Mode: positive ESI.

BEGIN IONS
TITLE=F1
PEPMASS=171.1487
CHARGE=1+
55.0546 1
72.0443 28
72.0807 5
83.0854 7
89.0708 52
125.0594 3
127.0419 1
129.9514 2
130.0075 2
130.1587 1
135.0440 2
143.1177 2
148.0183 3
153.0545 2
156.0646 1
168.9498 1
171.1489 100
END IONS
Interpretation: Likely formula C9H18N2O ([M+H]+, ion C9H19N2O+). RT = 8.9 min.
Fragment ions: m/z 171.1489 C9H19N2O+ (precursor); m/z 89.0708 C3H9N2O+ loss of C6H10; m/z 83.0854 C6H11+ loss of C3H8N2O; m/z 72.0807 C4H10N+ loss of C5H9NO; m/z 72.0443 C3H6NO+ loss of C6H13N
Ranked candidates for C9H18N2O [M+H]+: 27% 3-Cyclohexyl-1,1-dimethylurea, CN(C)C(=O)NC1CCCCC1; 73% not listed

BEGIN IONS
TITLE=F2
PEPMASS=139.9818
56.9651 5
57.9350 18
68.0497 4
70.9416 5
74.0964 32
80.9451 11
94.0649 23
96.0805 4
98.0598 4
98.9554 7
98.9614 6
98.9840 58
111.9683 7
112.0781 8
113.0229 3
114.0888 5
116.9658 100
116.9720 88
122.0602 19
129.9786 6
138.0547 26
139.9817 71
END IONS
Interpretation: Reads as inorganic or metal-containing ion. RT = 9.0 min

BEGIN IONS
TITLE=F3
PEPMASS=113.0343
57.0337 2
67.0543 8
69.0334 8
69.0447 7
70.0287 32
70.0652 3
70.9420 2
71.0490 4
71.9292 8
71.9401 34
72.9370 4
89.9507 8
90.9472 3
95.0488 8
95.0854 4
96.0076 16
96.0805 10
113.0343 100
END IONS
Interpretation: Tentatively Uracil, O=c1cc[nH]c(=O)[nH]1 (C4H4N2O2, [M+H]+). RT = 9.3 min

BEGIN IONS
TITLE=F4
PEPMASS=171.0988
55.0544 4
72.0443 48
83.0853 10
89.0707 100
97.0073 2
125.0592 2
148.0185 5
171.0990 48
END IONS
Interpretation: Unassigned. RT = 9.5 min

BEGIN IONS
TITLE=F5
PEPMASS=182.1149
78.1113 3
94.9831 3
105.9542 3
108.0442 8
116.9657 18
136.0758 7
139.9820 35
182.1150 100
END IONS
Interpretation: Composition C8H17NNaO2+; not identified further. Another ion of the same compound would help confirm this. RT = 8.9 min

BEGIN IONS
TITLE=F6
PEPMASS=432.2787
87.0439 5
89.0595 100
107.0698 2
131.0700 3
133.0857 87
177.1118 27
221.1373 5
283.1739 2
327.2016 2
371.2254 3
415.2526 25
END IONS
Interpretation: [M+NH4]+ of C18H38O10, probably Nonaethylene glycol, OCCOCCOCCOCCOCCOCCOCCOCCOCCO. Class: Organooxygen compounds. RT = 9.3 min.
Fragment ions: m/z 415.2526 C18H39O10+ loss of NH3; m/z 221.1373 C10H21O5+ from *CCOCCOCCOCCOCCO; m/z 177.1118 C8H17O4+ from *CCOCCOCCOCCO; m/z 133.0857 C6H13O3+ from *CCOCCOCCO; m/z 89.0595 C4H9O2+ from *CCOCCO; m/z 87.0439 C4H7O2+
Ranked candidates for C18H38O10 [M+NH4]+: 88% Nonaethylene glycol, OCCOCCOCCOCCOCCOCCOCCOCCOCCO; 12% not listed

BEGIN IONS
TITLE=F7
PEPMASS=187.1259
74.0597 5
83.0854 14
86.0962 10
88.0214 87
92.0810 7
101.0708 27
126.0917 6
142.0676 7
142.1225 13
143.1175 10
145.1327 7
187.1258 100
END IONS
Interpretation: Tentatively 3-cyclohexyl-1,1-dimethylthiourea, CN(C)C(=S)NC1CCCCC1 or a related isomer (C9H18N2S, [M+H]+). RT = 9.5 min.
Fragment ions: m/z 187.1258 C9H19N2S+ (precursor); m/z 142.0676 C7H12NS+ loss of C2H7N; m/z 88.0214 C3H6NS+ loss of C6H13N; m/z 86.0962 C5H12N+ loss of C4H7NS; m/z 83.0854 C6H11+ loss of C3H8N2S
Ranked candidates for C9H18N2S [M+H]+: 37% 3-cyclohexyl-1,1-dimethylthiourea, CN(C)C(=S)NC1CCCCC1; 63% not listed

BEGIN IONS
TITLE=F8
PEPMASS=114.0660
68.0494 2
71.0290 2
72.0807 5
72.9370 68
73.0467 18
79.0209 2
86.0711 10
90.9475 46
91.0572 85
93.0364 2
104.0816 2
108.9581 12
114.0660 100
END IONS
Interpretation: Best ion formula, uncertain: C4H8N3O+. The call may need more than this one scan. Much of the strong signal is not assigned to this ion. RT = 9.5 min

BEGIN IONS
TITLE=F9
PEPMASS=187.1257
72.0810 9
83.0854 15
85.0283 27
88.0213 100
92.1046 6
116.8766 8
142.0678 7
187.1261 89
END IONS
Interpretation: Likely formula C9H18N2S ([M+H]+, ion C9H19N2S+). RT = 9.0 min.
Fragment ions: m/z 187.1261 C9H19N2S+ (precursor); m/z 142.0678 C7H12NS+ loss of C2H7N; m/z 88.0213 C3H6NS+ loss of C6H13N; m/z 83.0854 C6H11+ loss of C3H8N2S; m/z 72.0810 C4H10N+ loss of C5H9NS
Ranked candidates for C9H18N2S [M+H]+: 6% 3-cyclohexyl-1,1-dimethylthiourea, CN(C)C(=S)NC1CCCCC1; 5% 1-cyclohexyl-3-ethylthiourea, CCNC(=S)NC1CCCCC1; 3% CSCC(N)=NC1CCCCC1 (in silico); 86% not listed

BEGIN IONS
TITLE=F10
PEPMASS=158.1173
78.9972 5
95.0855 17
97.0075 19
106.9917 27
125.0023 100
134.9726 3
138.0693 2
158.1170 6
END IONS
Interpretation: Composition C8H16NO2+; not identified further. A better scan would help confirm this. Much of the strong signal is not assigned to this ion. RT = 9.1 min

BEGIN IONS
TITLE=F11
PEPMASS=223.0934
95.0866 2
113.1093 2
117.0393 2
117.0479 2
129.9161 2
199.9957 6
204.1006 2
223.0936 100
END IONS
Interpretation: Best ion formula, uncertain: C10H16NaO4+. RT = 9.0 min

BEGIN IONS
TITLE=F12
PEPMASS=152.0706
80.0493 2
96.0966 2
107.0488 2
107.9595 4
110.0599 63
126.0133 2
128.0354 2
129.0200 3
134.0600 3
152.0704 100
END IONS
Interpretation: [M+H]+ of C8H9NO2, probably Acetaminophen, CC(=O)Nc1ccc(O)cc1. RT = 8.9 min.
Fragment ions: m/z 152.0704 C8H10NO2+ (precursor); m/z 134.0600 C8H8NO+ loss of H2O; m/z 110.0599 C6H8NO+ loss of C2H2O
Ranked candidates for C8H9NO2 [M+H]+: 71% Acetaminophen, CC(=O)Nc1ccc(O)cc1; 29% not listed

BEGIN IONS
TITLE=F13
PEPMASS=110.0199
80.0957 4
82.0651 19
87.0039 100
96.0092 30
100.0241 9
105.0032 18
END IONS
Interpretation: Probably not a sample metabolite as such: magnesium adduct ion, MgC2H4N3O+. A better scan would help confirm this. RT = 9.5 min

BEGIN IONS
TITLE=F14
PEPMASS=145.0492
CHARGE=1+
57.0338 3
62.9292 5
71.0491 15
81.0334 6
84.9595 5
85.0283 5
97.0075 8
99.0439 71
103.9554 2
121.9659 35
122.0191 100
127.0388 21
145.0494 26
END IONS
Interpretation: Composition C6H9O4+; not identified further. Much of the strong signal is not assigned to this ion. RT = 9.0 min

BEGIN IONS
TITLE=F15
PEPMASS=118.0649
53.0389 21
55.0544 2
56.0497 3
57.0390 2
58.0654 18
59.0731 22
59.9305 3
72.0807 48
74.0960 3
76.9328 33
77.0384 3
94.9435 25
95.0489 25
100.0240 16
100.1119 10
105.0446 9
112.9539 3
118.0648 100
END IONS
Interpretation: Composition C8H8N+; not identified further. RT = 9.4 min

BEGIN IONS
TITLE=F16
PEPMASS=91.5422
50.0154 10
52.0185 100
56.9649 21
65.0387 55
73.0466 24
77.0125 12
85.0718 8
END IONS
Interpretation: Not annotated. RT = 8.8 min

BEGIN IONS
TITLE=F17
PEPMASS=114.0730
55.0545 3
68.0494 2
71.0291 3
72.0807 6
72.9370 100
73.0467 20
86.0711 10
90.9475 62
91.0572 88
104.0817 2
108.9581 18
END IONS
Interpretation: Unassigned. RT = 9.3 min

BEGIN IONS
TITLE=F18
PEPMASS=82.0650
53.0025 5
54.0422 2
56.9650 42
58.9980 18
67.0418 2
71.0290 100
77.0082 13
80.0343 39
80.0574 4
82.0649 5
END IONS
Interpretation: Composition C5H8N+; not identified further. Another ion of the same compound would help confirm this. Much of the strong signal is not assigned to this ion. RT = 8.9 min

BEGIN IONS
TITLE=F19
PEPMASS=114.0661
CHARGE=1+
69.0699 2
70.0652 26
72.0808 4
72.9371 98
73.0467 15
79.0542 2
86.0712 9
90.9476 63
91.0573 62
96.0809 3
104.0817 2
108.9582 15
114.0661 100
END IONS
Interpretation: Best ion formula, uncertain: C4H8N3O+. The call may need more than this one scan. Much of the strong signal is not assigned to this ion. RT = 8.8 min

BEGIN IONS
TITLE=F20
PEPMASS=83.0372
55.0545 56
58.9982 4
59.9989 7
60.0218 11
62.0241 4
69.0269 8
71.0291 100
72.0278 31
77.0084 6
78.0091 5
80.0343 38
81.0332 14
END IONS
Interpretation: No confident match or formula. RT = 9.0 min

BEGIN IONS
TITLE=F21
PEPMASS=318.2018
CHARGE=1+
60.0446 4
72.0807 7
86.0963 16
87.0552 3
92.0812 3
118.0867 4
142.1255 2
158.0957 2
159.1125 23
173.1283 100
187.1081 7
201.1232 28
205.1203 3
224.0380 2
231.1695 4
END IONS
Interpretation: Tentatively Ser-Val-Leu, CC(C)CC(NC(=O)C(NC(=O)C(N)CO)C(C)C)C(=O)O or a related isomer (C14H27N3O5, [M+H]+). Class: Carboxylic acids and derivatives. RT = 8.8 min.
Fragment ions: m/z 201.1232 C9H17N2O3+ loss of C5H11NO2; m/z 187.1081 C8H15N2O3+ loss of C6H13NO2; m/z 173.1283 C8H17N2O2+ loss of C6H11NO3; m/z 159.1125 C7H15N2O2+ loss of C7H13NO3; m/z 86.0963 C5H12N+; m/z 72.0807 C4H10N+; m/z 60.0446 C2H6NO+
Ranked candidates for C14H27N3O5 [M+H]+: 20% Ser-Val-Ile, CCC(C)C(NC(=O)C(NC(=O)C(N)CO)C(C)C)C(=O)O; 15% Ser-Val-Leu, CC(C)CC(NC(=O)C(NC(=O)C(N)CO)C(C)C)C(=O)O; 7% Ser-Leu-Val, CC(C)CC(NC(=O)C(N)CO)C(=O)NC(C(=O)O)C(C)C; 58% not listed

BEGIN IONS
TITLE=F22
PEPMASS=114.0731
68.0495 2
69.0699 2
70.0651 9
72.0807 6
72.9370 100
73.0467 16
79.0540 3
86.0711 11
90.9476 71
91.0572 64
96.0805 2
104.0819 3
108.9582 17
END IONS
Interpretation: Not annotated. RT = 8.8 min

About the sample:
Source: Homo sapiens
Material: saliva
Method: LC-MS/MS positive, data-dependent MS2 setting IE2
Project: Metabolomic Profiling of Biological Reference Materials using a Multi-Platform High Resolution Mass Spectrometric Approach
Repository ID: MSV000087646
